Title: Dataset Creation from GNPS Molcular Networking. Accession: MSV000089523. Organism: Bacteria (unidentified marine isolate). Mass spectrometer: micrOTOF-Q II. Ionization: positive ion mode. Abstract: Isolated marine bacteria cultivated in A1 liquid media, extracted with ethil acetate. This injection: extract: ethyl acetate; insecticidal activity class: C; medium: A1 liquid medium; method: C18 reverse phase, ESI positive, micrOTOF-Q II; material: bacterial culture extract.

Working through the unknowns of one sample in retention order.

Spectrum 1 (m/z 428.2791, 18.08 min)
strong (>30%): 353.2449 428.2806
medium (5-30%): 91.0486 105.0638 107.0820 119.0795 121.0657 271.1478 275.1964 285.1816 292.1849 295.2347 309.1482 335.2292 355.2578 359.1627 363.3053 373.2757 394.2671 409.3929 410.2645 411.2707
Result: Losses from the precursor: H2O to 410.2645, C2H5NO2 to 353.2449. Low-mass fragments fit 119.0795 C4H11N2O2+, 105.0638 C3H9N2O2+.

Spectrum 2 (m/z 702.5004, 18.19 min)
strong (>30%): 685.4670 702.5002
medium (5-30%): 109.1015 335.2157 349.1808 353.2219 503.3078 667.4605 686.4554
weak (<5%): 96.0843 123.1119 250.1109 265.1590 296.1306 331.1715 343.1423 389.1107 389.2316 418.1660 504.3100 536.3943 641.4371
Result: Losses from the precursor: NH3 to 685.4670, H2O + NH3 to 667.4605. Low-mass fragments fit 109.1015 C8H13+.

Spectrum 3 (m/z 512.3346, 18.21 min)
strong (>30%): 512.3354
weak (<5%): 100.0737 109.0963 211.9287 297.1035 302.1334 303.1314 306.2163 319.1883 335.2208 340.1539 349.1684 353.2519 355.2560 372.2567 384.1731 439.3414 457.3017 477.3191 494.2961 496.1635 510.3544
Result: Composition C29H47NNaO5+; not identified further. Another ion of the same compound would help confirm this.

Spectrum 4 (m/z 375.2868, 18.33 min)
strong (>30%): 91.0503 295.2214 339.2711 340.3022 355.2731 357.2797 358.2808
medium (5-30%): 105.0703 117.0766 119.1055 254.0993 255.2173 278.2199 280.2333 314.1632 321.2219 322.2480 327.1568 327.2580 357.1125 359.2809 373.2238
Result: Best ion formula, uncertain: C24H39O3+. Some main peaks are unassigned, so the spectrum may be mixed.

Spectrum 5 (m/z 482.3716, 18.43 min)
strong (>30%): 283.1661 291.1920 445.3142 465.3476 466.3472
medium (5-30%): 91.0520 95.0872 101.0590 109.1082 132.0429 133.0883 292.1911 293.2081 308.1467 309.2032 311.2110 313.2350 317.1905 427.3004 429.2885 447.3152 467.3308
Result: Ranked ion formulas (unconfirmed): C28H49N3NaO2+ 0.25.

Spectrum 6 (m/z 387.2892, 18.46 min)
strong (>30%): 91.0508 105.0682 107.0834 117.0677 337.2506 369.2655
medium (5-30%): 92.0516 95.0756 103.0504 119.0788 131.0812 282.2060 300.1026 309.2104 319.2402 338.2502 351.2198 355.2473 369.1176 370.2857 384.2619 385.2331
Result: Best ion formula, uncertain: C25H39O3+. Some main peaks are unassigned, so the spectrum may be mixed.

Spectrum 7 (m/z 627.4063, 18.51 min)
strong (>30%): 275.1365 316.3195 [C19H42NO2+] 353.2769
medium (5-30%): 95.0828 129.0637 257.1222 258.1056 266.1310 [C9H20N3O6+] 276.1325 [C14H18N3O3+] 312.1389 314.3025 [C19H40NO2+] 317.3134 [C18H41N2O2+] 321.1956 [C21H25N2O+] 333.2043 335.2238 339.2239 354.2779 413.2764 [C20H37N4O5+] 415.2532 481.3380 [C25H45N4O5+] 592.3396 608.3453
Result: Best ion formula, uncertain: C30H55N6O8+.

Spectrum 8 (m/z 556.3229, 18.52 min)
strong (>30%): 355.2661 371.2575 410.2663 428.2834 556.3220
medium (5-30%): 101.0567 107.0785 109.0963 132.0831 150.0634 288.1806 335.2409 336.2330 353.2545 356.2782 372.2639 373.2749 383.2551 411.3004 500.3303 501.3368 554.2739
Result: Losses from the precursor: C6H10O4 to 410.2663.

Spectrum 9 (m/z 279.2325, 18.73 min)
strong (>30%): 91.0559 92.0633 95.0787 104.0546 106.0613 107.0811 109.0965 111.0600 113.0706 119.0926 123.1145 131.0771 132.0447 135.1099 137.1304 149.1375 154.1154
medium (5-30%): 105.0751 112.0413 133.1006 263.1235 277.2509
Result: Best ion formula, uncertain: C18H31O2+. Some main peaks are unassigned, so the spectrum may be mixed.

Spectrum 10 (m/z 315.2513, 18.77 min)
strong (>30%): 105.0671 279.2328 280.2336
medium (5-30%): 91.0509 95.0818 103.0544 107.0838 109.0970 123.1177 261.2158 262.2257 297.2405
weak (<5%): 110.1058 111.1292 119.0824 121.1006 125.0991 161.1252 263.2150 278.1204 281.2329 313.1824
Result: C18H35O4+; most likely C18H34O4 as [M+H]+. No structure assigned.

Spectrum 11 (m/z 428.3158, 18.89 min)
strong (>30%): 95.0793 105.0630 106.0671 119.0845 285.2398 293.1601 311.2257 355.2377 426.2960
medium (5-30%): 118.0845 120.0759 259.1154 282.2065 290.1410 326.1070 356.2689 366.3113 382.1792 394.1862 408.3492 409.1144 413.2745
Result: Best ion formula, uncertain: C27H42NO3+. Another ion of the same compound would help confirm this. Some main peaks are unassigned, so the spectrum may be mixed.

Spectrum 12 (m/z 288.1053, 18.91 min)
strong (>30%): 126.0372 [C6H8NS+] 288.1060 [precursor]
medium (5-30%): 97.0069 99.0219 113.0305 127.0412
weak (<5%): 98.0042 100.0242 112.0174 128.0325
Result: Best ion formula, uncertain: C16H18NO2S+.
Structure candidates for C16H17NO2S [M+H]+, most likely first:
  7% Cc1ncsc1CCOc1cccc2c1CCCC2=O
  5% Cc1ncsc1CCOc1ccc2c(c1)C(=O)CCC2
  88% not listed

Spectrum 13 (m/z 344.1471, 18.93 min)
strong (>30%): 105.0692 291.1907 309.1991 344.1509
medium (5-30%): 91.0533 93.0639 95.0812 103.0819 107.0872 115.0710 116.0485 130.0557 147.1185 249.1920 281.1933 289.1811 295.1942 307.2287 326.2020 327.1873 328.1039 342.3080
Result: No confident match or formula.

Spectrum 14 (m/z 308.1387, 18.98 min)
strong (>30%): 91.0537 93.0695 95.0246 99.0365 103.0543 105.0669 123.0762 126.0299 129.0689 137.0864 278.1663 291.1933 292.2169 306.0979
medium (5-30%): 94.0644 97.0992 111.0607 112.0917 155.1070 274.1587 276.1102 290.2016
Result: Losses from the precursor: CH4O to 276.1102. Low-mass fragments fit 103.0543 C8H7+, 97.0992 C7H13+.

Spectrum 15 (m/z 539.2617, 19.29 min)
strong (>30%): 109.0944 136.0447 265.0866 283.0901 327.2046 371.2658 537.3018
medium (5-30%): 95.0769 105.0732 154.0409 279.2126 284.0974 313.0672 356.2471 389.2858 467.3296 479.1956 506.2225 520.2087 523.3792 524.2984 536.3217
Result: Ranked ion formulas (unconfirmed): C24H44O11P+ 0.08.

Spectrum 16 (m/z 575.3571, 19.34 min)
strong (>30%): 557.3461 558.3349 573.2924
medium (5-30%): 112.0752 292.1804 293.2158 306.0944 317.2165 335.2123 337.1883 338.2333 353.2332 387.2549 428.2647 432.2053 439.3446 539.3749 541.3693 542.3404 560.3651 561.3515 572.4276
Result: Losses from the precursor: H2O to 557.3461, H2S to 541.3693, HCl to 539.3749.

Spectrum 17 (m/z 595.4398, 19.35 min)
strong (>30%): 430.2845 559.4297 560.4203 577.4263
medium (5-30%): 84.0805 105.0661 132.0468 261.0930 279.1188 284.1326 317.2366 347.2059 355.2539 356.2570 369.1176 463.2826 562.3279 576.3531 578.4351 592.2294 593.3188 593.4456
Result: Losses from the precursor: H2O to 577.4263. Low-mass fragments fit 84.0805 C5H10N+.

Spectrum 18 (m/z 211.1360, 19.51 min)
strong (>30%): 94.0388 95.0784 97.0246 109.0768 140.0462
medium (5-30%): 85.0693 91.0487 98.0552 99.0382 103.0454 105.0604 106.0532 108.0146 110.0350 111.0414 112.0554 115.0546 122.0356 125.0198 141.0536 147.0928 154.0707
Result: Unassigned.

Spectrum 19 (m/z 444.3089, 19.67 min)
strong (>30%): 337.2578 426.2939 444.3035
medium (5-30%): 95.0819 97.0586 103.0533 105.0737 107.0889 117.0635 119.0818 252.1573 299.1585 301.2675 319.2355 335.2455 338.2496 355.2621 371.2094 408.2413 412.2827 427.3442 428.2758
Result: Best ion formula, uncertain: C27H42NO4+.

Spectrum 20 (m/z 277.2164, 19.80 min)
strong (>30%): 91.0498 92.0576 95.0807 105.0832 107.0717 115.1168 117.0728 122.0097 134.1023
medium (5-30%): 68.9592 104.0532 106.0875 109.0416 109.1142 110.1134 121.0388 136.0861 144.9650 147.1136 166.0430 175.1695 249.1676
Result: Best ion formula, uncertain: C18H29O2+. Possibly formed in the source. Some main peaks are unassigned, so the spectrum may be mixed.

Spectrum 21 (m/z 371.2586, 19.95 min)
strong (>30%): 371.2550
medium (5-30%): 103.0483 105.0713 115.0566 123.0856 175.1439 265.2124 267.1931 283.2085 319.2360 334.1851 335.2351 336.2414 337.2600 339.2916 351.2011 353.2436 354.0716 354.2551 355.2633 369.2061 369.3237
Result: Best ion formula, uncertain: C24H35O3+.

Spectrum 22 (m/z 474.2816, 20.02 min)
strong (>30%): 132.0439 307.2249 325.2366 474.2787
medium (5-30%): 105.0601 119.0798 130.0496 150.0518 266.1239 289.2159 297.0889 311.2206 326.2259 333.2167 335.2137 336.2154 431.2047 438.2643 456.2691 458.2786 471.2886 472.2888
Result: Losses from the precursor: H2O to 456.2691. Low-mass fragments fit 119.0798 C4H11N2O2+.
